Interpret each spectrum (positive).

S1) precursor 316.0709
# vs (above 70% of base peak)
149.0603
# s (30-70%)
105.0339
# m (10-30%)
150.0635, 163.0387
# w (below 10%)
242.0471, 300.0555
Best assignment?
No annotation. Retention 310 s.

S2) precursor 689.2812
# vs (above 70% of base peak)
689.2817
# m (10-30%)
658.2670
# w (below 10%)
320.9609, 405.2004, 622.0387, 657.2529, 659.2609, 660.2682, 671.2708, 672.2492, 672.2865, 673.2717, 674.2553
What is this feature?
Mass differences fit H2O to 671.2708, CH4O to 657.2529. Retention 372 s.

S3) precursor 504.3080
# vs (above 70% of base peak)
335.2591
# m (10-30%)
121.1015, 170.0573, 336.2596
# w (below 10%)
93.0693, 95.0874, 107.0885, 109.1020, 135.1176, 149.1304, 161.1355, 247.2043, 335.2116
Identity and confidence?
C25H47NO7P+; most likely C25H46NO7P as [M+H]+. No structure assigned. (p = 0.72). Retention 389 s.
Peak assignments: 335.2591 = C21H35O3+ (loss of C4H12NO4P) | 170.0573 = C4H13NO4P+ | 135.1176 = C10H15+ | 121.1015 = C9H13+ | 109.1020 = C8H13+ | 93.0693 = C7H9+

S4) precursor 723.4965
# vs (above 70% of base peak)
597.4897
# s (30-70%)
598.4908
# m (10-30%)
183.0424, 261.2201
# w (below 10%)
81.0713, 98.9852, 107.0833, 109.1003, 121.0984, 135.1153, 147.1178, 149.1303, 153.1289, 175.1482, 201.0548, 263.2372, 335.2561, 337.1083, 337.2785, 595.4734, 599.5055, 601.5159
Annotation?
Best ion formula, uncertain: C41H72O8P+. This ion alone may not settle the call. (p = 0.79). Retention 431 s.
Peak assignments: 599.5055 = C39H67O4+ (loss of C2H5O4P) | 597.4897 = C39H65O4+ (loss of C2H7O4P) | 595.4734 = C39H63O4+ (loss of C2H9O4P) | 263.2372 = C18H31O+ | 201.0548 = C12H9O3+ | 183.0424 = C5H12O5P+ | 175.1482 = C13H19+ | 147.1178 = C11H15+ | 109.1003 = C8H13+

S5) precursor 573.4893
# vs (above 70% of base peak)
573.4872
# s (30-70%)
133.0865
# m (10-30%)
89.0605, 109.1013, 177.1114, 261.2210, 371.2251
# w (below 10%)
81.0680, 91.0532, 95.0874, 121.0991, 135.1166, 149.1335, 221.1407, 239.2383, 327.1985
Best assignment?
Best ion formula, uncertain: C37H65O4+. This spectrum alone may not be enough to confirm it. (p = 0.66). Retention 488 s.
Peak assignments: 573.4872 = C37H65O4+ precursor | 261.2210 = C18H29O+ | 135.1166 = C10H15+ | 109.1013 = C8H13+

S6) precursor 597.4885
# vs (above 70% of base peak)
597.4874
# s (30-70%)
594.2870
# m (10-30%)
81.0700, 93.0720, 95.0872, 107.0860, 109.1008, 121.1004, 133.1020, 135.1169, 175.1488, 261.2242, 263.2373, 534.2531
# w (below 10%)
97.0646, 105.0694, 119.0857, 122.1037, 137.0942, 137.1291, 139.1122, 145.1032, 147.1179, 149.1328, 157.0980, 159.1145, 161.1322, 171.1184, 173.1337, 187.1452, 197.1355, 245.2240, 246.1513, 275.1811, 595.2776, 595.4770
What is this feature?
Best ion formula, uncertain: C39H65O4+. Retention 542 s.

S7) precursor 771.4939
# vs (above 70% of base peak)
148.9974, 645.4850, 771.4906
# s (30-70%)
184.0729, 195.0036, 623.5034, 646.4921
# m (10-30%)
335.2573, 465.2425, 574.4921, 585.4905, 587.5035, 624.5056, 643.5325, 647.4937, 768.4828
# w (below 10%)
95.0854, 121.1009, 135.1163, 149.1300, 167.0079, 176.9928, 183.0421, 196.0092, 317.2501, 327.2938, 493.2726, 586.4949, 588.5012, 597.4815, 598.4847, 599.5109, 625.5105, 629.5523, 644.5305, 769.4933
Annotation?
Low-mass fragments fit 135.1163 C10H15+, 121.1009 C9H13+, 95.0854 C7H11+. Retention 560 s.

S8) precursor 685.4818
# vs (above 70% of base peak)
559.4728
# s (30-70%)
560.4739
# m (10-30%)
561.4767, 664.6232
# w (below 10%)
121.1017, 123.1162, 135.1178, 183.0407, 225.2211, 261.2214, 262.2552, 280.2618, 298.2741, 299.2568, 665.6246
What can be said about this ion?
Tentatively CCC=CCC=CCC=CCCCCCCCC(=O)OC(COC(=O)CCCCCCCCCCCCCC)COP(=O)(O)OCC or a related isomer (C38H69O8P, [M+H]+). (p = 0.53). Retention 563 s.
Ranked candidates for C38H69O8P [M+H]+: CCC=CCC=CCC=CCCCCCCCC(=O)OC(COC(=O)CCCCCCCCCCCCCC)COP(=O)(O)OCC, p=32% | none of these, p=68%
Peak assignments: 559.4728 = C36H63O4+ (loss of C2H7O4P) | 261.2214 = C18H29O+ | 225.2211 = C15H29O+ | 183.0407 = C5H12O5P+ | 135.1178 = C10H15+ | 123.1162 = C9H15+ | 121.1017 = C9H13+

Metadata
Source given for the study: food metagenome
Acquired on: maXis
Study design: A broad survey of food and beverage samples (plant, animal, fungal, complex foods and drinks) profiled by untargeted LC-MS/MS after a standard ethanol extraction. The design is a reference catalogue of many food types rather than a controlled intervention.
Run details: extract: ethanol-water (19:1); food category: food_source_plant; setting: solid material, frozen; method: C18 reverse phase UHPLC, ESI positive, Bruker maXis impact HD
Data set: GFOP - Food - Beverage - Data set 1
